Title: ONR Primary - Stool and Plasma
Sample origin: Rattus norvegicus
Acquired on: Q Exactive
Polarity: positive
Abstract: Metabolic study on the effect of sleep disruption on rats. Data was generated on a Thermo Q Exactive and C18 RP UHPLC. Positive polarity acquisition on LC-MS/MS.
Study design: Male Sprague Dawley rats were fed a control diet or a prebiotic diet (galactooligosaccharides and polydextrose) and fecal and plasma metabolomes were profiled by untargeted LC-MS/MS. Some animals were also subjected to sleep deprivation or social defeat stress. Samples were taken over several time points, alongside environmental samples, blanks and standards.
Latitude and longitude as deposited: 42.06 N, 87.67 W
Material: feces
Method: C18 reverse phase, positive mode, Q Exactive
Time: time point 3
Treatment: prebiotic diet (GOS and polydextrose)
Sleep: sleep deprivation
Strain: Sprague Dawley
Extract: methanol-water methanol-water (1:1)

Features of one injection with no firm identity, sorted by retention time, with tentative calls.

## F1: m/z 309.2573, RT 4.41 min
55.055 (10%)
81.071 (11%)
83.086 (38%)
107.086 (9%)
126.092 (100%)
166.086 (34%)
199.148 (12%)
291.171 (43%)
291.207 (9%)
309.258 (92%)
Ion formula probably C23H33+. A better scan would help confirm this.

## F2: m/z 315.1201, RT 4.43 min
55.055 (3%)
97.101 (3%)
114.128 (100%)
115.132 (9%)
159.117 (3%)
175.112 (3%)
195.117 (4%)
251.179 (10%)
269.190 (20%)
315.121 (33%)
Ion formula probably C16H20NaO5+. Another ion of the same compound would help confirm this. Some main peaks are unassigned, so the spectrum may be mixed.

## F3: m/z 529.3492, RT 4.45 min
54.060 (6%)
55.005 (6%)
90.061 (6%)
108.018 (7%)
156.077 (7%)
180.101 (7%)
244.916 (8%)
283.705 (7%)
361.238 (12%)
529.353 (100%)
Ion formula probably C30H50NaO6+. A better scan would help confirm this.

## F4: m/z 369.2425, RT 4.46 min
81.071 (18%) [C6H9+]
95.086 (19%) [C7H11+]
145.101 (21%) [C11H13+]
147.117 (17%) [C11H15+]
157.101 (24%) [C12H13+]
159.117 (32%) [C12H15+]
185.132 (15%) [C14H17+]
197.134 (15%) [C15H17+]
335.236 (33%)
353.247 (100%)
Ion formula C24H33O3+; adduct and structure open. A better scan would help confirm this.

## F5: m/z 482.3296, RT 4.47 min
75.027 (100%) [C3H7S+]
92.053 (27%) [C3H10NS+]
108.048 (14%) [C3H10NOS+]
174.095 (14%) [C8H16NOS+]
213.163 (14%) [C16H21+]
319.243 (14%) [C24H31+]
337.252 (18%) [C24H33O+]
428.298 (54%) [C27H42NOS+]
429.299 (14%)
446.308 (14%) [C27H44NO2S+]
[M+H]+ of C27H47NO4S; a weak lead is CSCCNC(=O)CCC(C)C1CCC2C3C(O)CC4CC(O)CCC4(C)C3CC(O)C12C or something close to it. Class: Steroids and steroid derivatives.
Ranked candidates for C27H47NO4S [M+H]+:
CSCCNC(=O)CCC(C)C1CCC2C3C(O)CC4CC(O)CCC4(C)C3CC(O)C12C (36%)
CSCCNC(=O)CCC(C)C1CCC2C3C(O)C(O)C4CC(O)CCC4(C)C3CCC12C (14%)
CSCCNC(=O)CCC(C)C1C(O)CC2C3C(O)CC4CC(O)CCC4(C)C3CCC21C (in silico) (3%)
something else (47%)

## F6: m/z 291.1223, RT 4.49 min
95.086 (5%) [C7H11+]
149.060 (7%) [C9H9O2+]
166.086 (12%)
175.112 (5%) [C12H15O+]
177.055 (5%) [C10H9O3+]
178.062 (5%)
217.126 (5%)
245.116 (9%)
273.112 (16%) [C16H17O4+]
291.123 (100%) [precursor]
Likely formula C16H18O5 ([M+H]+, ion C16H19O5+).

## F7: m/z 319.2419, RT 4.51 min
95.086 (11%) [C7H11+]
121.102 (8%) [C9H13+]
159.117 (15%) [C12H15+]
185.133 (9%) [C14H17+]
209.133 (17%) [C16H17+]
211.149 (9%) [C16H19+]
223.148 (17%) [C17H19+]
237.164 (7%) [C18H21+]
263.179 (15%) [C20H23+]
319.242 (100%) [precursor]
Ion formula probably C24H31+. A better scan would help confirm this.

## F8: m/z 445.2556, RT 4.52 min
75.027 (11%)
95.086 (17%) [C7H11+]
107.086 (12%) [C8H11+]
109.102 (18%) [C8H13+]
121.101 (16%) [C9H13+]
145.101 (12%) [C11H13+]
159.117 (13%) [C12H15+]
285.185 (23%) [C19H25O2+]
427.241 (38%)
445.254 (100%) [precursor]
Likely formula C24H38O6 ([M+Na]+, ion C24H38NaO6+).

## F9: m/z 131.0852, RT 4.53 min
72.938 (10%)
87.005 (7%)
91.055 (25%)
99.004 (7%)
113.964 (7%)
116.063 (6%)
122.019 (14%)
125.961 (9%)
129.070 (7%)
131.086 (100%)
Fragments with one fitting formula: 129.070 C10H9+, 91.055 C7H7+. Commonly read as 91.055 (benzyl or tropylium), though other structures fit. No confident formula. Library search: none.

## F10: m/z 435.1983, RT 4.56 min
81.070 (10%) [C6H9+]
105.070 (7%) [C8H9+]
107.086 (7%) [C8H11+]
109.101 (9%) [C8H13+]
121.101 (6%) [C9H13+]
159.118 (6%) [C12H15+]
186.804 (5%)
377.191 (6%)
417.187 (15%)
435.198 (100%) [precursor]
Ion formula probably C21H32NaO8+.

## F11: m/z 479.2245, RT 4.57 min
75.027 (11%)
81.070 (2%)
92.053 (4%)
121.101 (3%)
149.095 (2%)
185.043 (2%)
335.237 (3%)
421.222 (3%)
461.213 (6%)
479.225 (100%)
Ion formula probably C23H36NaO9+.

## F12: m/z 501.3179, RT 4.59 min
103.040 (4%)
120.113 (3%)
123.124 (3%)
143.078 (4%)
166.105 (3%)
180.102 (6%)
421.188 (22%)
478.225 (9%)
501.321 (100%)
Ion formula probably C28H46NaO6+. A better scan would help confirm this.

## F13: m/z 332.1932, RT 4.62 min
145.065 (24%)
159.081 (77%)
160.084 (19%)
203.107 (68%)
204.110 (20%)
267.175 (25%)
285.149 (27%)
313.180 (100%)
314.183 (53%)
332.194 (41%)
[M+H]+ of C20H26O4; a weak lead is 15-Hydroxy-7-oxodehydroabietic acid, CC(C)(O)c1ccc2c(c1)C(=O)CC1C(C)(C(=O)O)CCCC21C or something close to it. What was isolated is the M+1 isotope of that ion.

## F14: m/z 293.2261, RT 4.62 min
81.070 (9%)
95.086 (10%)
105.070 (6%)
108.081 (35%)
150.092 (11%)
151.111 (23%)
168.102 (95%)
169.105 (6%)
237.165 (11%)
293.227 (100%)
Ion formula probably C22H29+. Another ion of the same compound would help confirm this. Some main peaks are unassigned, so the spectrum may be mixed.

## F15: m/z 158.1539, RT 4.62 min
55.935 (2%)
57.071 (10%) [C4H9+]
102.092 (40%) [C5H12NO+]
116.107 (1%)
117.070 (4%)
117.960 (2%)
128.951 (2%)
131.086 (5%)
144.093 (2%)
158.154 (100%) [precursor]
Likely formula C9H19NO ([M+H]+, ion C9H20NO+). A better scan would help confirm this.

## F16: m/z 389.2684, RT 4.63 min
81.070 (17%) [C6H9+]
95.086 (21%) [C7H11+]
119.086 (18%) [C9H11+]
121.102 (18%) [C9H13+]
159.117 (31%) [C12H15+]
317.225 (19%)
335.237 (56%) [C24H31O+]
353.248 (100%) [C24H33O2+]
371.258 (78%) [C24H35O3+]
389.268 (69%) [precursor]
[M+H-2H2O]+ of C24H40O6; probably CC(CCC(=O)O)C1CCC2C3C(O)C(O)C4CC(O)CCC4(C)C3CC(O)C12C or a near isomer.
Ranked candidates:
3beta,7alpha,12alpha-Trihydroxychol-5-en-24-oic Acid, CC(CCC(=O)O)C1CCC2C3C(O)C=C4CC(O)CCC4(C)C3CC(O)C12C as [M+H-H2O]+ (11%)
CC(CCC(=O)O)C1CCC2C3C(O)C(O)C4CC(O)CCC4(C)C3CC(O)C12C as [M+H-2H2O]+ (5%)
CC(CCC(=O)O)C1CCC2C3C(=O)C(O)C4CC(O)CCC4(C)C3CCC12C as [M+H-H2O]+ (4%)
something else (80%)

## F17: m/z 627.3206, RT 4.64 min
126.092 (21%) [C7H12NO+]
150.091 (100%) [C9H12NO+]
166.069 (17%) [C9H12NS+]
168.047 (19%) [C8H10NOS+]
168.102 (19%) [C9H14NO2+]
210.059 (21%) [C10H12NO2S+]
233.165 (13%) [C14H21N2O+]
275.176 (67%) [C16H23N2O2+]
293.185 (28%) [C16H25N2O3+]
335.142 (20%) [C23H17N3+•]
Likely formula C33H46N4O6S ([M+H]+, ion C33H47N4O6S+).

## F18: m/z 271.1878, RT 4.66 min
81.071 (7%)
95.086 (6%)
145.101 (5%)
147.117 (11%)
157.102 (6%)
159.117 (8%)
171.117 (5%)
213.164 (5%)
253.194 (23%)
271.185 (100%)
No confident formula. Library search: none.

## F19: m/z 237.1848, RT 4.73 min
81.071 (24%) [C6H9+]
95.086 (100%) [C7H11+]
107.086 (18%) [C8H11+]
109.102 (59%) [C8H13+]
121.101 (44%) [C9H13+]
123.117 (17%) [C9H15+]
137.132 (18%) [C10H17+]
177.164 (23%) [C13H21+]
224.125 (36%)
237.185 (45%) [precursor]
Likely formula C15H24O2 ([M+H]+, ion C15H25O2+).
Ranked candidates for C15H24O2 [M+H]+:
farnesoic acid, CC(C)=CCCC(C)=CCCC(C)=CC(=O)O (10%)
CC1=C(CC2CC(=O)OC2C)C(C)(C)CCC1 (3%)
3,5,6,10-tetramethylundeca-2,4,9-trienoic acid, CC(C)=CCCC(C)C(C)=CC(C)=CC(=O)O (3%)
something else (84%)

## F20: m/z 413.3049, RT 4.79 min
81.070 (26%) [C6H9+]
93.070 (17%) [C7H9+]
95.086 (24%) [C7H11+]
107.086 (18%) [C8H11+]
145.101 (21%) [C11H13+]
159.117 (23%) [C12H15+]
161.132 (20%) [C12H17+]
294.243 (52%)
295.246 (29%)
413.306 (100%) [precursor]
Ion formula C27H41O3+; adduct and structure open. Class: Steroids and steroid derivatives.
Ranked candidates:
Calcipotriol, C=C1C(=CC=C2CCCC3(C)C2CCC3C(C)C=CC(O)C2CC2)CC(O)CC1O as [M+H]+ (6%)
CC(CCC(O)C(C)C(=O)O)C1CCC2C3C(O)C=C4CC(O)CCC4(C)C3CCC12C as [M+H-2H2O]+ (5%)
CC(CCCC(C)(O)C(=O)O)C1CCC2C3C(O)C=C4CC(O)CCC4(C)C3CCC12C as [M+H-2H2O]+ (4%)
CC(CCC(O)(O)C(C)C(=O)O)C1CCC2C3CC=C4CC(O)CCC4(C)C3CCC12C as [M+H-2H2O]+ (3%)
something else (82%)

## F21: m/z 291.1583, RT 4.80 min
55.055 (5%) [C4H7+]
83.086 (7%) [C6H11+]
95.086 (5%) [C7H11+]
97.102 (21%) [C7H13+]
121.028 (4%)
165.055 (5%) [C9H9O3+]
166.087 (14%)
179.034 (100%) [C9H7O4+]
273.150 (8%)
291.159 (18%) [precursor]
Ion formula probably C17H23O4+.

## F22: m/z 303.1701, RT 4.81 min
63.017 (5%)
81.070 (8%) [C6H9+]
109.101 (11%) [C8H13+]
121.101 (6%) [C9H13+]
124.076 (25%) [C7H10NO+]
165.055 (6%) [C9H9O3+]
180.102 (55%) [C10H14NO2+]
254.926 (7%)
303.170 (100%) [precursor]
Likely formula C17H22N2O3 ([M+H]+, ion C17H23N2O3+). A better scan would help confirm this.

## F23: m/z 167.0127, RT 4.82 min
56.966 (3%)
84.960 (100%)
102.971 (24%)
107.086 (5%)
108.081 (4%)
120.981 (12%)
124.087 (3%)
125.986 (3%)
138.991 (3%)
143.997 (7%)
Reads as inorganic or metal-containing ion.

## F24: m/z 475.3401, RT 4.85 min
69.071 (8%) [C5H9+]
95.086 (12%) [C7H11+]
107.086 (9%) [C8H11+]
109.102 (11%) [C8H13+]
121.102 (8%) [C9H13+]
133.101 (9%) [C10H13+]
161.096 (8%) [C11H13O+]
347.299 (8%)
419.211 (8%)
475.342 (100%) [precursor]
Ion formula C29H47O5+; adduct and structure open. A better scan would help confirm this.

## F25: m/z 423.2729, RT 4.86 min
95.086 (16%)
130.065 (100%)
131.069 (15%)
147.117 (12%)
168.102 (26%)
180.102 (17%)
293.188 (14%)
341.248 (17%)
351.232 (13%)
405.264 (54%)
Ion formula C24H39O6+; adduct and structure open. A better scan would help confirm this.

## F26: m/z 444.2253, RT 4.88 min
95.086 (8%) [C7H11+]
121.101 (7%) [C9H13+]
130.065 (11%) [C9H8N+]
148.073 (33%) [C7H11NNaO+]
149.096 (7%) [C10H13O+]
202.084 (87%) [C10H13NNaO2+]
315.167 (45%)
327.169 (20%) [C17H24N2NaO3+]
427.240 (8%)
444.226 (100%) [precursor]
Ion formula probably C25H31N3NaO3+. A better scan would help confirm this.

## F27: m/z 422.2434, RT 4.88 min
95.086 (4%) [C7H11+]
130.065 (100%) [C9H8N+]
131.069 (2%)
168.102 (32%) [C9H14NO2+]
180.102 (18%) [C10H14NO2+]
275.174 (3%)
293.186 (19%) [C16H25N2O3+]
299.139 (4%)
341.248 (3%)
405.264 (8%)
Likely formula C25H31N3O3 ([M+H]+, ion C25H32N3O3+).

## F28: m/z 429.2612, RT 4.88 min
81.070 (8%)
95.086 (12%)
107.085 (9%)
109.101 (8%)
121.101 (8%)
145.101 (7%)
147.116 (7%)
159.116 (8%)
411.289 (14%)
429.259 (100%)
Fragments with one fitting formula: 145.101 C11H13+, 121.101 C9H13+, 109.101 C8H13+, 107.085 C8H11+, 95.086 C7H11+, 81.070 C6H9+. No confident formula. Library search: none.

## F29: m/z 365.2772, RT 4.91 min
84.033 (5%)
93.072 (5%)
126.053 (57%) [C4H9NNaO2+]
126.061 (8%)
177.218 (5%)
240.232 (24%) [C15H30NO+]
262.214 (41%) [C15H29NNaO+]
307.271 (66%)
308.275 (6%)
365.278 (100%) [precursor]
Ion formula C19H38N2NaO3+; adduct and structure open. Class: Carboxylic acids and derivatives.

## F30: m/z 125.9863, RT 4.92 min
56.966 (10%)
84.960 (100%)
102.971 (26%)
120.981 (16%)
Probably not a sample metabolite as such: calcium adduct ion, CaC3H4NO2+.
